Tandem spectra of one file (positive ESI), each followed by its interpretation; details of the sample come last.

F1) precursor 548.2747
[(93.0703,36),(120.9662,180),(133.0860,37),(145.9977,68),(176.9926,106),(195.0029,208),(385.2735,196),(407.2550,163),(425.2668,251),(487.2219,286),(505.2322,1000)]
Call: Likely the lipid LPE 22:6 (C27H44NO7P, [M+Na]+). Confidence 0.76. Retention time: 16.4 min.
Peaks: 145.9977 = C2H6NNaO3P+; 176.9926 = C3H7NaO5P+; 195.0029 = C3H9NaO6P+; 407.2550 = C25H36NaO3+; 487.2219 = C25H37NaO6P+ (C2H7NO lost); 505.2322 = C25H39NaO7P+ (C2H5N lost)

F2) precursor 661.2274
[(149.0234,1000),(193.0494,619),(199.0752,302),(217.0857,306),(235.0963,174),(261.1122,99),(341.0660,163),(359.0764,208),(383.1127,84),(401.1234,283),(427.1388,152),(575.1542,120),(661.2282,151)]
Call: Ion formula probably C36H37O12+. Confidence 0.72. Retention time: 15.9 min.
Peaks: 149.0234 = C8H5O3+; 193.0494 = C10H9O4+; 199.0752 = C13H11O2+; 217.0857 = C13H13O3+; 235.0963 = C13H15O4+; 261.1122 = C15H17O4+; 341.0660 = C18H13O7+; 359.0764 = C18H15O8+; 383.1127 = C21H19O7+; 401.1234 = C21H21O8+; 427.1388 = C23H23O8+; 575.1542 = C31H27O11+ (C5H10O lost); 661.2282 = precursor
Chance of each structure for C36H36O12 [M+H]+: CC1(C)COC(=O)c2ccccc2C(=O)OCCOC(=O)c2ccccc2C(=O)OCC(C)(C)COC(=O)c2ccccc2C(=O)OC1 (in silico) 0.15; something else 0.85

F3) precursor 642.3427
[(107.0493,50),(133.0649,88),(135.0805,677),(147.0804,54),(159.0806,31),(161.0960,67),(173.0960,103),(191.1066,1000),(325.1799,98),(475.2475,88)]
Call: Likely CC(C)(c1ccc(OCC(O)COc2ccc(C(C)(C)c3ccc(OCC4CO4)cc3)cc2)cc1)c1ccc(OCC2CO2)cc1 (C39H44O7, [M+NH4]+). Confidence 0.70. Retention time: 15.5 min.
Peaks: 107.0493 = C7H7O+; 133.0649 = C9H9O+; 135.0805 = C9H11O+; 147.0804 = C10H11O+; 161.0960 = C11H13O+; 173.0960 = C12H13O+; 191.1066 = C12H15O2+ from *C(C)(C)c1ccc(OCC2CO2)cc1; 325.1799 = C21H25O3+; 475.2475 = C30H35O5+
Chance of each structure for C39H44O7 [M+NH4]+: CC(C)(c1ccc(OCC(O)COc2ccc(C(C)(C)c3ccc(OCC4CO4)cc3)cc2)cc1)c1ccc(OCC2CO2)cc1 0.70; something else 0.30

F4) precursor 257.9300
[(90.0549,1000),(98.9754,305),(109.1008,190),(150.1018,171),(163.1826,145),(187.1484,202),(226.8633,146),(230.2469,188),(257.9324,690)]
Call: No formula scored well. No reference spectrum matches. Retention time: 16.7 min.

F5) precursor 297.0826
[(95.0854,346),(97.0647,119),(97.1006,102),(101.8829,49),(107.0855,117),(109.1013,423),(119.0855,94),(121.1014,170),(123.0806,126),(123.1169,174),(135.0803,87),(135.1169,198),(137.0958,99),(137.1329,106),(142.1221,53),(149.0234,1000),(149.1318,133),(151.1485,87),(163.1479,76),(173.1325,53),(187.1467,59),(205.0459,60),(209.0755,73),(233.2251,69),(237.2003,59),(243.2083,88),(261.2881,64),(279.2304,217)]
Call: Low-mass fragments fit 95.0854 C7H11+. No formula scored well. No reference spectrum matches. Retention time: 15.9 min.

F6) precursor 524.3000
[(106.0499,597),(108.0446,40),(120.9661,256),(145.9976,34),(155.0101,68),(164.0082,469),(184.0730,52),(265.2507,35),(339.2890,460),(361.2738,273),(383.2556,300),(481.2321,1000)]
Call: Composition C24H47NO9P+; not identified further. Retention time: 16.3 min.

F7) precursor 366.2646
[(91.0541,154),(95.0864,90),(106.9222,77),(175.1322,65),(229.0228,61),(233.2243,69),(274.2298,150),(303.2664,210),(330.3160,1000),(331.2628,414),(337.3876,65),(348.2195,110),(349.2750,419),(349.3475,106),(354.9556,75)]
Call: Low-mass fragments fit 95.0864 C7H11+, 91.0541 C7H7+. Often a marker: 91.0541 (benzyl or tropylium); isomers are possible. No formula scored well. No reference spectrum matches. Retention time: 16.1 min.

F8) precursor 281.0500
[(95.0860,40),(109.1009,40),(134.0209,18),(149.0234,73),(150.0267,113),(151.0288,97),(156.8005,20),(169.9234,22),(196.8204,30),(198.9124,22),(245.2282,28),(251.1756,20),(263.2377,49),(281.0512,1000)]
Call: Low-mass fragments fit 95.0860 C7H11+. No formula scored well. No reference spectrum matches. Retention time: 16.8 min.

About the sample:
Organism or sample type: Mus musculus; MERS coronavirus
Instrument: LTQ Orbitrap Velos
Preparation in this study: MPLEx chloroform/methanol extraction of lung homogenate; lipid (organic) phase analysed by LC-MS/MS on an LTQ Orbitrap Velos, positive mode, HSS T3 column.
This injection: method: lipidomics LC-MS/MS positive mode, LTQ Orbitrap Velos, HSS T3; strain: C57BL/6J-hDPP4; dose: 5x10^4 pfu; material: lung; time: day 7; treatment: icMERS-CoV MA1 infection, 5x10^4 pfu
Dataset: Mouse lung lipidome response to an icMERS coronavirus MM001
MassIVE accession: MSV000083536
